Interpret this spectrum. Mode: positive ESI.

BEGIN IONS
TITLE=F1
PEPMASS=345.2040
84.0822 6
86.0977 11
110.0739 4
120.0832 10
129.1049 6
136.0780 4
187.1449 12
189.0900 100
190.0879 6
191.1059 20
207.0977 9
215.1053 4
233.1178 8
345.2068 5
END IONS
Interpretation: By mass alone: 86.0977 C5H12N+, 84.0822 C5H10N+. Candidate ion formulas, none certain: C16H29N2O6+, score 0.11. Elutes at 2.9 min.

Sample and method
Source: Homo sapiens
Acquired on: maXis
Preparation in this study: Feces extracted in 50% MeOH with sulfamethazine, diluted 10x, C18 reversed-phase UHPLC on a Bruker maXis Impact QTOF.
Run details: clinical group: HIV infection with opioid and methamphetamine addiction; extract: 50% methanol; treatment: with buffer; method: C18 RP-UHPLC, Bruker maXis Impact; material: feces
Dataset: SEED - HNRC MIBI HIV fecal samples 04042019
